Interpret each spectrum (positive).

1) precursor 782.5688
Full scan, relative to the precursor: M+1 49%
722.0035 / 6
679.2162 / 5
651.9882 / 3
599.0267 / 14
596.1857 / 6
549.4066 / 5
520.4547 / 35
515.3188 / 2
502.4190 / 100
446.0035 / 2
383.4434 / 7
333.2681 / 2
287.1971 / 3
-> Probably PC 36:4, C44H80NO8P, as [M+H]+. Confidence 0.74. Elutes at 85.0 min. CE 35.
Peaks: 549.4066 = C33H58O4P+

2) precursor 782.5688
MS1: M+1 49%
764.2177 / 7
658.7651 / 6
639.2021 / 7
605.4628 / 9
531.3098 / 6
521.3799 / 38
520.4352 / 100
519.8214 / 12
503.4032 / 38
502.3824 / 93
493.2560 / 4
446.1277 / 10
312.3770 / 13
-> Probably PC 36:4, C44H80NO8P, as [M+H]+. Confidence 0.74. Elutes at 85.1 min. CE 35.
Peaks: 531.3098 = C27H48O8P+; 520.4352 = C32H58NO4+

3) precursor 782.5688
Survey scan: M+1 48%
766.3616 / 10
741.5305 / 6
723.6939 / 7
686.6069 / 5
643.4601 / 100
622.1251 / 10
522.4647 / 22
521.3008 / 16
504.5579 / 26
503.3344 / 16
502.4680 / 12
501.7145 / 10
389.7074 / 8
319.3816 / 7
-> Tentatively the lipid PC 36:4 (C44H80NO8P, [M+H]+). Confidence 0.67. Elutes at 85.2 min. CE 35.
Peaks: 686.6069 = C44H80NO4+ (HO4P lost); 643.4601 = C35H66NO7P+•

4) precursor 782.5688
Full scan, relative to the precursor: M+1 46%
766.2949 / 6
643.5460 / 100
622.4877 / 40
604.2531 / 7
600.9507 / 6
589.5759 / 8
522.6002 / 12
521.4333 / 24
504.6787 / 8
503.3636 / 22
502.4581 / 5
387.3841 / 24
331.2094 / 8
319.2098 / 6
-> Probably PC 36:4, C44H80NO8P, as [M+H]+. A better scan would help confirm this. Confidence 0.84. Elutes at 85.3 min. CE 35.
Peaks: 521.4333 = C29H62O5P+; 503.3636 = C31H52O3P+; 387.3841 = C24H51O3+

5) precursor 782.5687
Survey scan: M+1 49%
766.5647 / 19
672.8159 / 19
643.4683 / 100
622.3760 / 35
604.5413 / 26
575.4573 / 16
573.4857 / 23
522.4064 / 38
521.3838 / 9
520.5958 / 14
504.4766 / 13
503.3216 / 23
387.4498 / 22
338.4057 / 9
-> Tentatively the lipid PC 36:4 (C44H80NO8P, [M+H]+). Confidence 0.58. Elutes at 85.3 min. CE 35.
Peaks: 643.4683 = C36H68O7P+ (C8H13NO lost); 604.5413 = C35H75NO4P+ (C9H6O4 lost); 575.4573 = C36H64O3P+; 573.4857 = C37H65O4+; 522.4064 = C31H57NO3P+; 504.4766 = C33H62NO2+

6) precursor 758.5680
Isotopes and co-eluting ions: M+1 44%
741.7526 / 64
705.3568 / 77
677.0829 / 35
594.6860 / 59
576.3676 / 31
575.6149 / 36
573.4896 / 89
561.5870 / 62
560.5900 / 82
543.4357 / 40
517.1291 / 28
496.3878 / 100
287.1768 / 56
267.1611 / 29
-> Best ion formula, uncertain: C42H81NO8P+. Elutes at 85.3 min. CE 35.

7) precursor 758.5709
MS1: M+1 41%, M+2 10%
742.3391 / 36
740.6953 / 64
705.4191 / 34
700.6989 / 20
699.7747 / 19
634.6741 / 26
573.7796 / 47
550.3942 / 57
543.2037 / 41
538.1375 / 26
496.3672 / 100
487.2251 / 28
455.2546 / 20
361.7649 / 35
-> Best ion formula, uncertain: C42H81NO8P+. A better scan would help confirm this. Some main peaks are unassigned, so the spectrum may be mixed. Elutes at 85.4 min. CE 35.

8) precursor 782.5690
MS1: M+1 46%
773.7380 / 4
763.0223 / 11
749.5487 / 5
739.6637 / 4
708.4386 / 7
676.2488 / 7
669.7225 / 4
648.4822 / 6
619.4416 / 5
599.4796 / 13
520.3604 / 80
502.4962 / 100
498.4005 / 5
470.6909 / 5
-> Tentatively the lipid PC 36:4 (C44H80NO8P, [M+H]+). A better scan would help confirm this. Confidence 0.69. Elutes at 85.4 min. CE 35.
Peaks: 599.4796 = C35H68O5P+ (C9H13NO3 lost); 502.4962 = C34H64NO+

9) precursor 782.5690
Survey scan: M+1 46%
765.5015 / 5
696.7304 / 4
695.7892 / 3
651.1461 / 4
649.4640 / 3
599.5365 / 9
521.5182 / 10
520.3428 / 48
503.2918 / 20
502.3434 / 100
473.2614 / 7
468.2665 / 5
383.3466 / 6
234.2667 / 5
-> Best ion formula, uncertain: C44H81NO8P+. A better scan would help confirm this. Confidence 0.72. Elutes at 85.4 min. CE 35.

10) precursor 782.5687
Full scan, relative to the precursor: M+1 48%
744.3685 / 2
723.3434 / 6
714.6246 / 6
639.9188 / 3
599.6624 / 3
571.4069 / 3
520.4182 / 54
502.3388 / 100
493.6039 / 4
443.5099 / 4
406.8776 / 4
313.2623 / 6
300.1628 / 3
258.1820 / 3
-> Best ion formula, uncertain: C44H81NO8P+. Elutes at 85.5 min. CE 35.

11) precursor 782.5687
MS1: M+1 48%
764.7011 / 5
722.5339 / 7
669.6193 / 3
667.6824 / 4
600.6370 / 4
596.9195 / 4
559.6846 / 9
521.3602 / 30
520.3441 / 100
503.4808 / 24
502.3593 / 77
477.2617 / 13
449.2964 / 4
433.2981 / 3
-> Best ion formula, uncertain: C44H81NO8P+. Confidence 0.74. Elutes at 85.5 min. CE 35.
Peaks: 521.3602 = C27H54O7P+; 503.4808 = C34H63O2+; 502.3593 = C31H51O3P+•; 477.2617 = C23H42O8P+

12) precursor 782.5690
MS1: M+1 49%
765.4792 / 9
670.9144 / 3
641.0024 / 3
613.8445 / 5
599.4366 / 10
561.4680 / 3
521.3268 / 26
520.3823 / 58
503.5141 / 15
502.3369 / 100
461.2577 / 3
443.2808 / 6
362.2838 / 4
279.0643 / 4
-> Best ion formula, uncertain: C44H81NO8P+. A better scan would help confirm this. Elutes at 85.5 min. CE 35.

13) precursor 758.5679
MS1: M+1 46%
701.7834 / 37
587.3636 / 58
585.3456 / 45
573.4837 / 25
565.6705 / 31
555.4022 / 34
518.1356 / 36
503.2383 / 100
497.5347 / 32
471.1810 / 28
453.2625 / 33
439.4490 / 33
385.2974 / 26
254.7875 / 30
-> Best ion formula, uncertain: C42H81NO8P+. Some main peaks are unassigned, so the spectrum may be mixed. Elutes at 85.7 min. CE 35.

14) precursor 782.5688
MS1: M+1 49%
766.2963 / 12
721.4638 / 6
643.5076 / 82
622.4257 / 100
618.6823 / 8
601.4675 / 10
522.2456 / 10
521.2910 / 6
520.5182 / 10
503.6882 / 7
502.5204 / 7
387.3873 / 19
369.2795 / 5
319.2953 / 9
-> Tentatively the lipid PC 36:4 (C44H80NO8P, [M+H]+). Confidence 0.57. Elutes at 85.7 min. CE 35.
Peaks: 643.5076 = C37H72O6P+ (C7H9NO2 lost); 622.4257 = C35H61NO6P+ (C9H20O2 lost); 387.3873 = C27H49N+•; 369.2795 = C25H37O2+

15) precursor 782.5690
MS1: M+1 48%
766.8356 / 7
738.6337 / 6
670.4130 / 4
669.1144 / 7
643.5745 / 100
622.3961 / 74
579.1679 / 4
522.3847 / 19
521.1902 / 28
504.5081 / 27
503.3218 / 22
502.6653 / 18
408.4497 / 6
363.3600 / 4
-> Best ion formula, uncertain: C44H81NO8P+. Elutes at 85.8 min. CE 35.

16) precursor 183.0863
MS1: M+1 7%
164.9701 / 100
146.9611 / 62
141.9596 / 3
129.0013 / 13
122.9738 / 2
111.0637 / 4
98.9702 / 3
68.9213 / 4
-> Best ion formula, uncertain: C6H15O6+. Some main peaks are unassigned, so the spectrum may be mixed. Elutes at 85.8 min. CE 35.

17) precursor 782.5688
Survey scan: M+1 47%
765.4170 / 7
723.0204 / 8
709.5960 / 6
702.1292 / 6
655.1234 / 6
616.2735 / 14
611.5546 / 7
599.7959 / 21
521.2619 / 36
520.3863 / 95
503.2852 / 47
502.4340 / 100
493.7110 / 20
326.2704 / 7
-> Best ion formula, uncertain: C44H81NO8P+. Elutes at 85.8 min. CE 35.

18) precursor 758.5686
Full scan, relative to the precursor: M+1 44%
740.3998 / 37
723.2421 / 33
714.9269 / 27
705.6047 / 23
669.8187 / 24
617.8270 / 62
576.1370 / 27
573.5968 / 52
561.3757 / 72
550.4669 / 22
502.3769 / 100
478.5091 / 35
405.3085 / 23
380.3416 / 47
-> Best ion formula, uncertain: C42H81NO8P+. Elutes at 85.9 min. CE 35.

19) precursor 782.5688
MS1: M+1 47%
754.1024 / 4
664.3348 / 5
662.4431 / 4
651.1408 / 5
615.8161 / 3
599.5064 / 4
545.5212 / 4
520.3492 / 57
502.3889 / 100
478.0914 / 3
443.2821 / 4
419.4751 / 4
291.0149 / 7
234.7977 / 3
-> Tentatively the lipid PC 36:4 (C44H80NO8P, [M+H]+). A better scan would help confirm this. Confidence 0.69. Elutes at 85.9 min. CE 35.
Peaks: 502.3889 = C31H52NO4+

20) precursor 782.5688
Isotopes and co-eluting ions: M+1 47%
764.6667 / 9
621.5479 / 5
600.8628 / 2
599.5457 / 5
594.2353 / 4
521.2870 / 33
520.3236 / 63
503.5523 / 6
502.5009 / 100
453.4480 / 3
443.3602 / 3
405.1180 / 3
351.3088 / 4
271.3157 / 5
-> Best ion formula, uncertain: C44H81NO8P+. Elutes at 85.9 min. CE 35.

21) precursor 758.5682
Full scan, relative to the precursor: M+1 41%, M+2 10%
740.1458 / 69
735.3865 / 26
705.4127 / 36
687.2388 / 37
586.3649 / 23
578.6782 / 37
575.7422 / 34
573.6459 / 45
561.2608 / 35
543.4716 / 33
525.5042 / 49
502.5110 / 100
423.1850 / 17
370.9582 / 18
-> Tentatively the lipid PC 34:2 (C42H80NO8P, [M+H]+). Some main peaks are unassigned, so the spectrum may be mixed. Elutes at 85.9 min. CE 35.

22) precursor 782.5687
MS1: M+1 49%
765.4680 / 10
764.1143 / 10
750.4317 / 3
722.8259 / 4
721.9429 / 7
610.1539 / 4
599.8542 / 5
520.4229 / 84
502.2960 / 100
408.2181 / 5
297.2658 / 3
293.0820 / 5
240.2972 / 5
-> Best ion formula, uncertain: C44H81NO8P+. A better scan would help confirm this. Elutes at 85.9 min. CE 35.

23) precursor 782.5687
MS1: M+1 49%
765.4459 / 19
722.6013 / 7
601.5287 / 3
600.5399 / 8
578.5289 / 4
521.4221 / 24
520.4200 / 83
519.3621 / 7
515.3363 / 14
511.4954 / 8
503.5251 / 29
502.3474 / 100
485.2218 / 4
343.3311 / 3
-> Best ion formula, uncertain: C44H81NO8P+. Elutes at 85.9 min. CE 35.

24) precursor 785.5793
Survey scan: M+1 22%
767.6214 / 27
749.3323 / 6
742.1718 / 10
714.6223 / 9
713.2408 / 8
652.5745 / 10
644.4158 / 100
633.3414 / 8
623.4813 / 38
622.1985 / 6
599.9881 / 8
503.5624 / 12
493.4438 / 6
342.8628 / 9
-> Tentatively the lipid PE 38:4 (C43H78NO8P, [M+NH4]+). Confidence 0.57. Elutes at 86.0 min. CE 35.
Peaks: 644.4158 = C33H61N2O8P+•; 623.4813 = C37H68O5P+ (C6H14N2O3 lost)

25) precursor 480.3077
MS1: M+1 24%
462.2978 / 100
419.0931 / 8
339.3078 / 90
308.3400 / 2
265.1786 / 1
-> Best ion formula, uncertain: C23H47NO7P+. Confidence 0.62. Elutes at 86.0 min. CE 35.
Peaks: 462.2978 = C23H45NO6P+ (H2O lost)

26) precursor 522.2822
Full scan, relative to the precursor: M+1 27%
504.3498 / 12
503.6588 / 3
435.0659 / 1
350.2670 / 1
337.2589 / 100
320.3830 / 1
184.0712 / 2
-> Formula candidates: C29H41NNaO6+ 0.08. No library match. Elutes at 86.0 min. CE 35.

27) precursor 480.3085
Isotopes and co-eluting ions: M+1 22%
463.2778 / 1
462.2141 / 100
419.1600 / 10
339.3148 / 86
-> Composition C23H47NO7P+; not identified further. A better scan would help confirm this. Some main peaks are unassigned, so the spectrum may be mixed. Elutes at 86.1 min. CE 35.

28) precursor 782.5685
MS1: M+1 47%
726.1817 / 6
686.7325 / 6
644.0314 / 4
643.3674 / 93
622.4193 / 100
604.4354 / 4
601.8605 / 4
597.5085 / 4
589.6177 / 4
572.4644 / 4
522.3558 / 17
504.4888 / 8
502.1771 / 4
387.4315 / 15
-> Best ion formula, uncertain: C44H81NO8P+. Elutes at 86.2 min. CE 35.

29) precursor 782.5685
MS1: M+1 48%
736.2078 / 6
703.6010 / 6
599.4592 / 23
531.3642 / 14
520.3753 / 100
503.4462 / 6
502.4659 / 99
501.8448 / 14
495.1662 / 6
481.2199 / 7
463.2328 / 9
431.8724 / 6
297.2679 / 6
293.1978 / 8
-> Probably PC 36:4, C44H80NO8P, as [M+H]+. A better scan would help confirm this. Confidence 0.80. Elutes at 86.3 min. CE 35.
Peaks: 520.3753 = C27H55NO6P+; 503.4462 = C33H59O3+

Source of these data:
Listed for the study as a whole: Petroselinum crispum, blank sample
Mass spectrometer: LTQ-FT (Thermo Fisher Scientific)
This injection: tissue: shoot; organism: Petroselinum crispum; treatment: greenhouse grown, 34S labeled; cultivar: Paramount
Project: LC-MS analysis of parsley
